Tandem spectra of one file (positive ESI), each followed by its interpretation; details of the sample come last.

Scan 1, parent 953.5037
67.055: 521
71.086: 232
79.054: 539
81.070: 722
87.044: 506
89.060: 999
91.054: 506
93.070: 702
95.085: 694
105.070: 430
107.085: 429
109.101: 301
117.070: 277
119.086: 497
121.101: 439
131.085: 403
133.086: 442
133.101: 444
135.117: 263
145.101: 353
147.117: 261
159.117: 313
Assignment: Ion formula probably C47H78NaO18+. Another ion of the same compound would help confirm this. Retention time: 7.5 min.

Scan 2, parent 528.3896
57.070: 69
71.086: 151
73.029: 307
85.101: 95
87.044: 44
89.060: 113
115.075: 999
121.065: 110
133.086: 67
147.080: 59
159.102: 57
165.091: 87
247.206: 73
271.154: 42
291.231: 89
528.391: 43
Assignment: Main product ions: 121.065 C8H9O+, 115.075 C6H11O2+, 73.029 C3H5O2+, 71.086 C5H11+. Tentatively C=COCCOCCOCCOCCOCCOCCOc1ccc(CCCCCCCCC)cc1 or a related isomer (C29H50O7, [M+NH4]+). Retention time: 7.4 min.
Ranked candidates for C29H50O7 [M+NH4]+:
30% CCCCCCCCCc1ccc(OCCOCCOCCOCCOCCOC(=O)CCC)cc1
16% C=COCCOCCOCCOCCOCCOCCOc1ccc(CCCCCCCCC)cc1
54% something else

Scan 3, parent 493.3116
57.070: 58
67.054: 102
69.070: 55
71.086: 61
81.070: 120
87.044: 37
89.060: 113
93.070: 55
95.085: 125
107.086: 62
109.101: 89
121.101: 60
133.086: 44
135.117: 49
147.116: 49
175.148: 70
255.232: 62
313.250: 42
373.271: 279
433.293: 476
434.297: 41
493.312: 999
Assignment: Assigned ions: 373.271 C22H38NaO3+, 95.085 C7H11+, 81.070 C6H9+, 67.054 C5H7+. Ion C26H46NaO7+, likely [M+Na]+ of C26H46O7; structure open. Retention time: 7.4 min.

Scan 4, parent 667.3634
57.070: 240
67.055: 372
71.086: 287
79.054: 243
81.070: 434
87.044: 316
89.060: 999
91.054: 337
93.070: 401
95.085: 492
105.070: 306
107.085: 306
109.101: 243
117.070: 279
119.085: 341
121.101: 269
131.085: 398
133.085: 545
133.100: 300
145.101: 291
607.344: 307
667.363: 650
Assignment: Losses from the precursor: C2H4O2 to 607.344. Fragments with one fitting formula: 95.085 C7H11+, 89.060 C4H9O2+, 81.070 C6H9+. Commonly read as 89.060 (polyethylene glycol unit), though other structures fit. Retention time: 7.5 min.

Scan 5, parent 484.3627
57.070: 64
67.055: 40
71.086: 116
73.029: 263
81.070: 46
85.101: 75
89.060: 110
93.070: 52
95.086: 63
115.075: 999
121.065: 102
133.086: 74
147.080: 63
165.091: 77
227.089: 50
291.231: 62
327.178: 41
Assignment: Ion formula probably C27H50NO6+. Another ion of the same compound would help confirm this. Retention time: 7.5 min.

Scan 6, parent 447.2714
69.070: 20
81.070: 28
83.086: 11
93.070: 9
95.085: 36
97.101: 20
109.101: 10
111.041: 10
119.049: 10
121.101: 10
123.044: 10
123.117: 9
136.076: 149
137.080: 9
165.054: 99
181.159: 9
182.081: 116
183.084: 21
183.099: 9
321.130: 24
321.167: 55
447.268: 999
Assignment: Fragments with one fitting formula: 136.076 C8H10NO+, 95.085 C7H11+, 81.070 C6H9+. Commonly read as 136.076 (tyrosine immonium), though other structures fit. Retention time: 7.4 min.

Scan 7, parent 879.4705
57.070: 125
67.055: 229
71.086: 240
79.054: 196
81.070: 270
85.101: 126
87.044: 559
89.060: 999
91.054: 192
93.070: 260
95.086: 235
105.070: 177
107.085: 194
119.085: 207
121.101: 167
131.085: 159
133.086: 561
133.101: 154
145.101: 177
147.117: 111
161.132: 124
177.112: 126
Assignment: Ion formula probably C44H72NaO16+. Another ion of the same compound would help confirm this. Retention time: 7.4 min.

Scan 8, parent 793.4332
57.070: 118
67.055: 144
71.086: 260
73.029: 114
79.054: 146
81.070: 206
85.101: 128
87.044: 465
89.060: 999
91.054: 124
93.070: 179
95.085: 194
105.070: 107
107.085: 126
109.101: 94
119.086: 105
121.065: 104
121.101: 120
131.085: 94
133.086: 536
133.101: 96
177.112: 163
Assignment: Fragments with one fitting formula: 89.060 C4H9O2+, 87.044 C4H7O2+, 71.086 C5H11+. Commonly read as 89.060 (polyethylene glycol unit), though other structures fit. Retention time: 7.4 min.

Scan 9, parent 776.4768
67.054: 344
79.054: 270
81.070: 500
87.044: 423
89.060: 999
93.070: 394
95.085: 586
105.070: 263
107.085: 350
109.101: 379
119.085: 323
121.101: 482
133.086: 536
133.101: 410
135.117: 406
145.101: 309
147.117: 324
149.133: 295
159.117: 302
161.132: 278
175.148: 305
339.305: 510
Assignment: Fragments with one fitting formula: 95.085 C7H11+, 89.060 C4H9O2+, 81.070 C6H9+. Commonly read as 89.060 (polyethylene glycol unit), though other structures fit. Retention time: 7.4 min.

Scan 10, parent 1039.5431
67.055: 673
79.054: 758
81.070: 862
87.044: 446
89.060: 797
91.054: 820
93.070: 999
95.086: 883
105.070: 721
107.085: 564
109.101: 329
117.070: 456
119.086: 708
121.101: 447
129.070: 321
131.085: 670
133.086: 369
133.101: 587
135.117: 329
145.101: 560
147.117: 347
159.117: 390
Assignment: Fragments with one fitting formula: 95.086 C7H11+, 93.070 C7H9+, 81.070 C6H9+. Retention time: 7.5 min.

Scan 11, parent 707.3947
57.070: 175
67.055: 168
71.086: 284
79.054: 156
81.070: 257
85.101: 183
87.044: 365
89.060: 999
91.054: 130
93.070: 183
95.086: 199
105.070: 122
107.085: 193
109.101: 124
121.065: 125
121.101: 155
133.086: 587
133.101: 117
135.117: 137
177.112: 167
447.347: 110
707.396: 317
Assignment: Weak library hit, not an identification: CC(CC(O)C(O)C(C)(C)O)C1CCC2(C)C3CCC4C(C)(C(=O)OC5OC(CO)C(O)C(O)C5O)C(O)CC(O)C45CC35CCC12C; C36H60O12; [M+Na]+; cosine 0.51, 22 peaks. Tentative formulas, best first: C31H64O15P+ 0.14. Fragments with one fitting formula: 89.060 C4H9O2+, 87.044 C4H7O2+, 71.086 C5H11+. Commonly read as 89.060 (polyethylene glycol unit), though other structures fit. Retention time: 7.5 min.

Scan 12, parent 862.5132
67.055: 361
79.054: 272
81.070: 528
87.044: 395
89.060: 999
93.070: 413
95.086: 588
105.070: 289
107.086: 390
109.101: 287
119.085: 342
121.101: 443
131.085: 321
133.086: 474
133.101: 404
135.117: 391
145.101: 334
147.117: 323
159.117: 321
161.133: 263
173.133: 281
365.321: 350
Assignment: Ion C43H76NO16+, likely [M+NH4]+ of C43H72O16; structure open. A better scan would help confirm this. Retention time: 7.5 min.

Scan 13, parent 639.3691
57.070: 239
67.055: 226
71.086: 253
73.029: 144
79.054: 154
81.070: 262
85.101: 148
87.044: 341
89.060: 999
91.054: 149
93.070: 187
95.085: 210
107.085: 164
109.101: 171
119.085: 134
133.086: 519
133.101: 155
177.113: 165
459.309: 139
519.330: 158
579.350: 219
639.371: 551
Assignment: Tentative formulas, best first: C29H55N2O13+ 0.13. Losses from the precursor: C2H4O2 to 579.350. Fragments with one fitting formula: 89.060 C4H9O2+, 87.044 C4H7O2+, 81.070 C6H9+. Commonly read as 89.060 (polyethylene glycol unit), though other structures fit. Retention time: 7.4 min.

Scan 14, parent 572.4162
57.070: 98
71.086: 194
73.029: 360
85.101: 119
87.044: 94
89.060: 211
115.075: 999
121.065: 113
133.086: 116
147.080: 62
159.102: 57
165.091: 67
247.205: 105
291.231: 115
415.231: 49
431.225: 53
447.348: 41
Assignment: Assigned ions: 115.075 C6H11O2+, 73.029 C3H5O2+, 71.086 C5H11+. Ion C31H58NO8+, likely [M+NH4]+ of C31H54O8; structure open. Retention time: 7.4 min.
Ranked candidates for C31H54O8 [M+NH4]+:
20% CCCCCCCCCc1ccc(OCCOCCOCCOCCOCCOCCOC(=O)CCC)cc1
7% C=COCCOCCOCCOCCOCCOCCOCCOc1ccc(CCCCCCCCC)cc1
73% something else

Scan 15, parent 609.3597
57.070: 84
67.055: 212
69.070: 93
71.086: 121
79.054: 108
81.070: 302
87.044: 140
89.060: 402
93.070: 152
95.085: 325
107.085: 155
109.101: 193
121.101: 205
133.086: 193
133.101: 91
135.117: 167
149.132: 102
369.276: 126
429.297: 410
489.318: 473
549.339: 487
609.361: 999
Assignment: Tentative formulas, best first: C31H54NaO10+ 0.23. Losses from the precursor: C2H4O2 to 549.339, C6H12O6 to 429.297. Fragments with one fitting formula: 95.085 C7H11+, 89.060 C4H9O2+, 81.070 C6H9+. Commonly read as 89.060 (polyethylene glycol unit), though other structures fit. Retention time: 7.4 min.

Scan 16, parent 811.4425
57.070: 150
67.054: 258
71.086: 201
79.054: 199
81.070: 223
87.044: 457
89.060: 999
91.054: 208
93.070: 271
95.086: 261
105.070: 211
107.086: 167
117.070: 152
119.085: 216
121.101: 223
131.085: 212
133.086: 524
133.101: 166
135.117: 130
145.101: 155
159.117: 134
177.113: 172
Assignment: Fragments with one fitting formula: 93.070 C7H9+, 89.060 C4H9O2+, 87.044 C4H7O2+. Commonly read as 89.060 (polyethylene glycol unit), though other structures fit. Retention time: 7.4 min.

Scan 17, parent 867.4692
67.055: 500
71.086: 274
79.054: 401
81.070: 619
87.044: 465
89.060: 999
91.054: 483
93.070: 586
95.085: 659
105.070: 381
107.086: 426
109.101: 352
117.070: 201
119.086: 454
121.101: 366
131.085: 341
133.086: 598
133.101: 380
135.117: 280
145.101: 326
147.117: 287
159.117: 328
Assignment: Ion C43H72NaO16+, likely [M+Na]+ of C43H72O16; structure open. Another ion of the same compound would help confirm this. Retention time: 7.4 min.

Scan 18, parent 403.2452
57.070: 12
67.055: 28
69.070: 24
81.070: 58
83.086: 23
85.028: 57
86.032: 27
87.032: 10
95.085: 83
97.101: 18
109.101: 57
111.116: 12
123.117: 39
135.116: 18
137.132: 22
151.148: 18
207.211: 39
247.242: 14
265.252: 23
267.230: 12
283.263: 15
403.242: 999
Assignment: Tentative formulas, best first: C22H36NaO5+ 0.12. Fragments with one fitting formula: 109.101 C8H13+, 95.085 C7H11+, 81.070 C6H9+. Retention time: 7.4 min.

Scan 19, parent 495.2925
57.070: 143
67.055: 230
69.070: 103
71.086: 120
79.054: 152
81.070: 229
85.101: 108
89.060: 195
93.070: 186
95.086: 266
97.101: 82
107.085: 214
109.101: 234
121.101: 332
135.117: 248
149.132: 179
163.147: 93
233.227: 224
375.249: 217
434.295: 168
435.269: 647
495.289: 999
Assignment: Tentative formulas, best first: C22H43N2O10+ 0.10. Fragments with one fitting formula: 135.117 C10H15+, 109.101 C8H13+, 95.086 C7H11+. Retention time: 7.4 min.

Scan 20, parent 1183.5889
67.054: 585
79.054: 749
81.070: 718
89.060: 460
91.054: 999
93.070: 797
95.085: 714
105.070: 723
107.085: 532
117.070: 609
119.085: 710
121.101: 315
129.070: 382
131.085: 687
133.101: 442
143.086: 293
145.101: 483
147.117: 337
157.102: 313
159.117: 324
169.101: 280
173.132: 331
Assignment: Fragments with one fitting formula: 93.070 C7H9+, 91.054 C7H7+, 79.054 C6H7+. Commonly read as 91.054 (benzyl or tropylium), though other structures fit. Retention time: 7.4 min.

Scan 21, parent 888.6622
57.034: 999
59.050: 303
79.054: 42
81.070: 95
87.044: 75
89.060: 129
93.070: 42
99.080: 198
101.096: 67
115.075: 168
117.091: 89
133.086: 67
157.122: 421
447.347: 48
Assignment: Assigned ions: 157.122 C9H17O2+, 115.075 C6H11O2+, 99.080 C6H11O+, 89.060 C4H9O2+, 59.050 C3H7O+, 57.034 C3H5O+. Ion formula probably C45H94NO15+. Retention time: 7.5 min.
Ranked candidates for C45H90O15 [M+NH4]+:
10% C=CCOC(C)COC(C)COC(C)COC(C)COC(C)COC(C)COC(C)COC(C)COC(C)COC(C)COC(C)COC(C)COC(C)COC(C)CO (in silico)
90% something else

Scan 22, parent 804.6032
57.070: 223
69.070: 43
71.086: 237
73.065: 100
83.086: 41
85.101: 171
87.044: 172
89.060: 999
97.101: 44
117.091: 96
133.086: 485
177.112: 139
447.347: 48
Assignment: Main product ions: 89.060 C4H9O2+, 71.086 C5H11+, 57.070 C4H9+. Tentatively CCCCCCCCCCCCCCOCCOCCOCCOCCOCCOCCOCCOCCOCCOCCOCCOCCOCCO or a related isomer (C40H82O14, [M+NH4]+). Likely class: Organooxygen compounds. Retention time: 7.5 min.
Ranked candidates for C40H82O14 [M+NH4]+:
51% CCCCCCCCCCCCCCOCCOCCOCCOCCOCCOCCOCCOCCOCCOCCOCCOCCOCCO
49% something else

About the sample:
Organism or sample type: Homo sapiens
Instrument: Q Exactive
Study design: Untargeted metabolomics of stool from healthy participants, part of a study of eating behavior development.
Method: C18 RP-UHPLC, Q Exactive, positive mode
Material: stool
Clinical group: healthy
Extract: ethanol-water (9:1)
Study: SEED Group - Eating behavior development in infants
Keywords: Metabolomics
